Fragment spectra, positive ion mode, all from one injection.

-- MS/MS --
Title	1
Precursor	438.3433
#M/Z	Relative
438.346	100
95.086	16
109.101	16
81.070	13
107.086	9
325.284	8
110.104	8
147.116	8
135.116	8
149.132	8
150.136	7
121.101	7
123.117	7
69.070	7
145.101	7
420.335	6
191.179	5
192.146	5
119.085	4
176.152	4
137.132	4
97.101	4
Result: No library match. Formula candidates: C22H48NO7+ 0.40. By mass alone: 149.132 C11H17+, 137.132 C10H17+, 119.085 C9H11+, 109.101 C8H13+, 107.086 C8H11+, 97.101 C7H13+, 95.086 C7H11+, 81.070 C6H9+, 69.070 C5H9+. Observed at 508 s.

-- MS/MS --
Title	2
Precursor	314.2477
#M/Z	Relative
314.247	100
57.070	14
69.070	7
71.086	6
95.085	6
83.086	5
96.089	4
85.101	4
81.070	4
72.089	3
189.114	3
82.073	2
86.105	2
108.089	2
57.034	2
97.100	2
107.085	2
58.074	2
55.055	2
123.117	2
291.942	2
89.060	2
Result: Ion formula probably C21H32NO+. (p = 0.86). Observed at 468 s.
Peak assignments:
m/z 314.247 C21H32NO+ precursor
m/z 189.114 C12H15NO+•
m/z 107.085 C8H11+
m/z 97.100 C7H13+
m/z 95.085 C7H11+
m/z 85.101 C6H13+
m/z 83.086 C6H11+
m/z 81.070 C6H9+
m/z 71.086 C5H11+
m/z 69.070 C5H9+
m/z 57.070 C4H9+
m/z 57.034 C3H5O+
m/z 55.055 C4H7+

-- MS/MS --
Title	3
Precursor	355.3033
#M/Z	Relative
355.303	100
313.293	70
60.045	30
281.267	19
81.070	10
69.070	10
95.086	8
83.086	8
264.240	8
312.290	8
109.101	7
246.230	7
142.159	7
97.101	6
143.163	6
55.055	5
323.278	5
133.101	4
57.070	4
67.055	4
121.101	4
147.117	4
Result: Ion formula C21H40NO3+; adduct and structure open. The selected precursor is its M+1 isotope peak. Observed at 499 s.

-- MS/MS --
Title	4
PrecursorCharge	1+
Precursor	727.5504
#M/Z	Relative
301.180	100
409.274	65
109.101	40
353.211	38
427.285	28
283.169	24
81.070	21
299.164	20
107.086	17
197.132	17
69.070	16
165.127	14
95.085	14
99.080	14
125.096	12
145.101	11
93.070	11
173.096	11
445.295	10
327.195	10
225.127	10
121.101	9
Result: Ion formula probably C45H75O7+. (p = 0.55). Observed at 504 s.
Peak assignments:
m/z 445.295 C27H41O5+
m/z 427.285 C27H39O4+
m/z 409.274 C27H37O3+
m/z 353.211 C23H29O3+
m/z 327.195 C21H27O3+
m/z 301.180 C19H25O3+
m/z 299.164 C19H23O3+
m/z 283.169 C19H23O2+
m/z 225.127 C16H17O+
m/z 197.132 C15H17+
m/z 173.096 C12H13O+
m/z 165.127 C11H17O+
m/z 125.096 C8H13O+
m/z 109.101 C8H13+
m/z 107.086 C8H11+
m/z 99.080 C6H11O+
m/z 95.085 C7H11+
m/z 93.070 C7H9+
m/z 81.070 C6H9+
m/z 69.070 C5H9+

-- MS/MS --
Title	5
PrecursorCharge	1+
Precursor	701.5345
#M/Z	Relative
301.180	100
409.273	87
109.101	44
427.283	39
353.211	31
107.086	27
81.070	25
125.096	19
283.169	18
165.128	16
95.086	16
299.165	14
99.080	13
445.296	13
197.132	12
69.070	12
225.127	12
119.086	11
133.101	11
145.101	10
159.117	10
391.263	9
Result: Ion formula probably C43H73O7+. (p = 0.53). Observed at 499 s.
Peak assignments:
m/z 445.296 C27H41O5+
m/z 427.283 C27H39O4+
m/z 353.211 C23H29O3+
m/z 301.180 C19H25O3+
m/z 299.165 C19H23O3+
m/z 283.169 C19H23O2+
m/z 225.127 C16H17O+
m/z 197.132 C15H17+
m/z 165.128 C11H17O+
m/z 125.096 C8H13O+
m/z 119.086 C9H11+
m/z 109.101 C8H13+
m/z 107.086 C8H11+
m/z 99.080 C6H11O+
m/z 95.086 C7H11+
m/z 81.070 C6H9+
m/z 69.070 C5H9+

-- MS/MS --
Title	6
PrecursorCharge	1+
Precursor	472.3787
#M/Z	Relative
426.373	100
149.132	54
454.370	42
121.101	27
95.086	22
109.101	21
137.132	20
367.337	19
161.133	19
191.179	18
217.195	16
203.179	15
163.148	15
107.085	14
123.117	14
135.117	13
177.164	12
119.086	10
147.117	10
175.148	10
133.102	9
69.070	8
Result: C30H50NO3+; most likely C30H49NO3 as [M+H]+. No structure assigned. (p = 0.89). Observed at 493 s.
Peak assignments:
m/z 426.373 C29H48NO+ (loss of CH2O2)
m/z 367.337 C27H43+
m/z 217.195 C16H25+
m/z 203.179 C15H23+
m/z 191.179 C14H23+
m/z 177.164 C13H21+
m/z 175.148 C13H19+
m/z 163.148 C12H19+
m/z 149.132 C11H17+
m/z 137.132 C10H17+
m/z 119.086 C9H11+
m/z 109.101 C8H13+
m/z 107.085 C8H11+
m/z 95.086 C7H11+
m/z 69.070 C5H9+

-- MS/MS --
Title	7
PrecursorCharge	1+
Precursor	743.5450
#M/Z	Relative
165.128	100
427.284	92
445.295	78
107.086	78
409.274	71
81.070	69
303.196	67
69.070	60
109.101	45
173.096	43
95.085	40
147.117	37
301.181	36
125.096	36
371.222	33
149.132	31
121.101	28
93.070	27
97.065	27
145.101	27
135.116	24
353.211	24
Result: Ion formula probably C45H75O8+. (p = 0.55). Observed at 476 s.
Peak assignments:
m/z 445.295 C27H41O5+
m/z 427.284 C27H39O4+
m/z 409.274 C27H37O3+
m/z 371.222 C23H31O4+
m/z 353.211 C23H29O3+
m/z 303.196 C19H27O3+
m/z 301.181 C19H25O3+
m/z 173.096 C12H13O+
m/z 165.128 C11H17O+
m/z 149.132 C11H17+
m/z 125.096 C8H13O+
m/z 109.101 C8H13+
m/z 107.086 C8H11+
m/z 97.065 C6H9O+
m/z 95.085 C7H11+
m/z 93.070 C7H9+
m/z 81.070 C6H9+
m/z 69.070 C5H9+

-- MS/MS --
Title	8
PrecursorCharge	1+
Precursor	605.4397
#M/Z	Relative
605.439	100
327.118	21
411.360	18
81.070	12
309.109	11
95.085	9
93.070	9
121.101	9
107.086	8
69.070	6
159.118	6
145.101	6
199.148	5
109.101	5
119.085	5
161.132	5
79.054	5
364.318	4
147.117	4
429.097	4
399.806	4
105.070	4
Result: Ion formula probably C36H61O7+. This scan alone may not settle the call. (p = 0.88). Observed at 469 s.
Peak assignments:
m/z 605.439 C36H61O7+ precursor
m/z 199.148 C15H19+
m/z 119.085 C9H11+
m/z 109.101 C8H13+
m/z 107.086 C8H11+
m/z 105.070 C8H9+
m/z 95.085 C7H11+
m/z 93.070 C7H9+
m/z 81.070 C6H9+
m/z 79.054 C6H7+
m/z 69.070 C5H9+

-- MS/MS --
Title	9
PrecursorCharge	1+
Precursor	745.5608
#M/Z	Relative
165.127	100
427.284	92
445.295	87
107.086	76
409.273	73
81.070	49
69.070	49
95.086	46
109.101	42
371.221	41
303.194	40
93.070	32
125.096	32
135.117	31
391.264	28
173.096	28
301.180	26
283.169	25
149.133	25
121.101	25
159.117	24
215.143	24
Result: C45H77O8+; most likely C45H76O8 as [M+H]+. No structure assigned. (p = 0.74). Observed at 504 s.
Ranked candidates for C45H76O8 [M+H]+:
CCCCCCCCC=CCCCCCCCC(=O)OC(CCC(C)(C)O)C(C)(O)C1CCC2(O)C3=CC(=O)C4CC(O)C(O)CC4(C)C3CCC12C 15%
something else 85%
Peak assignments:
m/z 445.295 C27H41O5+
m/z 427.284 C27H39O4+
m/z 409.273 C27H37O3+
m/z 391.264 C27H35O2+
m/z 371.221 C23H31O4+
m/z 303.194 C19H27O3+
m/z 301.180 C19H25O3+
m/z 283.169 C19H23O2+
m/z 215.143 C15H19O+
m/z 173.096 C12H13O+
m/z 165.127 C11H17O+
m/z 149.133 C11H17+
m/z 125.096 C8H13O+
m/z 109.101 C8H13+
m/z 107.086 C8H11+
m/z 95.086 C7H11+
m/z 93.070 C7H9+
m/z 81.070 C6H9+
m/z 69.070 C5H9+

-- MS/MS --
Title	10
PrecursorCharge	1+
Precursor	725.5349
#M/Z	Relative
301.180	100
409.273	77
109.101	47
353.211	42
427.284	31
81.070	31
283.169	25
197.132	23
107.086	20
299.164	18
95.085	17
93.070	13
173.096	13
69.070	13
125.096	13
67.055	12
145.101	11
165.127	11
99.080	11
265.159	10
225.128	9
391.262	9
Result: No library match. Formula candidates: C45H73O7+ 0.82. Top candidate: [M+H]+ of C45H72O7. Assuming C45H73O7+: fragment formulas: 427.284 C27H39O4+, 409.273 C27H37O3+, 391.262 C27H35O2+, 353.211 C23H29O3+, 301.180 C19H25O3+, 299.164 C19H23O3+, 283.169 C19H23O2+, 265.159 C19H21O+, 225.128 C16H17O+, 197.132 C15H17+, 173.096 C12H13O+, 165.127 C11H17O+, 125.096 C8H13O+, 109.101 C8H13+, 107.086 C8H11+, 99.080 C6H11O+, 95.085 C7H11+, 93.070 C7H9+, 81.070 C6H9+, 69.070 C5H9+, 67.055 C5H7+. Observed at 474 s.

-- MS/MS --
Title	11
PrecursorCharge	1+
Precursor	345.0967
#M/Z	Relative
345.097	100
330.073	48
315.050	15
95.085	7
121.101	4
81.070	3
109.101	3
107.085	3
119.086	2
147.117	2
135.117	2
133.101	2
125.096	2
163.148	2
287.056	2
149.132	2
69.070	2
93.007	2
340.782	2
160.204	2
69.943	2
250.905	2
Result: Tentatively Pachypodol, COc1cc(O)c2c(=O)c(OC)c(-c3ccc(O)c(OC)c3)oc2c1 or a related isomer (C18H16O7, [M+H]+). (p = 0.50). Observed at 502 s.
Ranked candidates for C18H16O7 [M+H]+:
Pachypodol, COc1cc(O)c2c(=O)c(OC)c(-c3ccc(O)c(OC)c3)oc2c1 8%
Ayanin, COc1cc(O)c2c(=O)c(OC)c(-c3ccc(OC)c(O)c3)oc2c1 6%
something else 86%
Peak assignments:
m/z 345.097 C18H17O7+ precursor
m/z 330.073 C17H14O7+•
m/z 315.050 C16H11O7+ (loss of C2H6)
m/z 287.056 C15H11O6+ (loss of C3H6O)
m/z 119.086 C9H11+
m/z 107.085 C8H11+
m/z 95.085 C7H11+
m/z 81.070 C6H9+

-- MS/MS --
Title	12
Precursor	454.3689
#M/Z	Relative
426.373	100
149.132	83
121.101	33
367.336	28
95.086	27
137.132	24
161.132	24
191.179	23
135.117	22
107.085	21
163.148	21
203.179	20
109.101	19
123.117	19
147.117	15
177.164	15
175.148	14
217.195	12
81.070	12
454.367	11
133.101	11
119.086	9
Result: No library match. Formula candidates: C30H48NO2+ 0.57. Assuming C30H48NO2+: fragment formulas: 426.373 C29H48NO+, 367.336 C27H43+, 217.195 C16H25+, 203.179 C15H23+, 191.179 C14H23+, 177.164 C13H21+, 175.148 C13H19+, 163.148 C12H19+, 149.132 C11H17+, 137.132 C10H17+, 119.086 C9H11+, 109.101 C8H13+, 107.085 C8H11+, 95.086 C7H11+, 81.070 C6H9+. Observed at 487 s.

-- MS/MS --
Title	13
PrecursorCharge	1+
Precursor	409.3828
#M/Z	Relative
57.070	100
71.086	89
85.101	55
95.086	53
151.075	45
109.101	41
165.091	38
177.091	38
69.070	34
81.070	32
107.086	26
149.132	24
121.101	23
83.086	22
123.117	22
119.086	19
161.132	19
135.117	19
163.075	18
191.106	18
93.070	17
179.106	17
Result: C30H49+; most likely C30H50O as [M+H-H2O]+. No structure assigned. This scan alone may not settle the call. (p = 0.78). Observed at 513 s.
Peak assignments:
m/z 149.132 C11H17+
m/z 119.086 C9H11+
m/z 109.101 C8H13+
m/z 107.086 C8H11+
m/z 95.086 C7H11+
m/z 93.070 C7H9+
m/z 85.101 C6H13+
m/z 83.086 C6H11+
m/z 81.070 C6H9+
m/z 71.086 C5H11+
m/z 69.070 C5H9+
m/z 57.070 C4H9+

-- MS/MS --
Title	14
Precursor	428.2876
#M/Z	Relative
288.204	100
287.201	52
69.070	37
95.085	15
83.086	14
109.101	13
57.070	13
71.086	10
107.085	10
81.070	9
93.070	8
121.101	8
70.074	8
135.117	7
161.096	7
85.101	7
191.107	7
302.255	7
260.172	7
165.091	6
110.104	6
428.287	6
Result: Ion formula C27H39O4+; adduct and structure open. The selected precursor is its M+1 isotope peak. (p = 0.92). Observed at 499 s.

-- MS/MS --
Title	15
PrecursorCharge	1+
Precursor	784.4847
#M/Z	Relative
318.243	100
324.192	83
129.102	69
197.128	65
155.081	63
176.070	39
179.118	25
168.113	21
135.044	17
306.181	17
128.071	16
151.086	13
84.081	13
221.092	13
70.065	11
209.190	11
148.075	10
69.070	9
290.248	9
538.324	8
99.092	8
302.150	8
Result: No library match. Formula: undetermined. By mass alone: 168.113 C8H14N3O+, 155.081 C7H11N2O2+, 151.086 C8H11N2O+, 129.102 C6H13N2O+, 128.071 C6H10NO2+, 99.092 C5H11N2+, 84.081 C5H10N+, 70.065 C4H8N+, 69.070 C5H9+. Observed at 465 s.

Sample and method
Source given for the study: environmental samples
Mass spectrometer: Q Exactive
Method: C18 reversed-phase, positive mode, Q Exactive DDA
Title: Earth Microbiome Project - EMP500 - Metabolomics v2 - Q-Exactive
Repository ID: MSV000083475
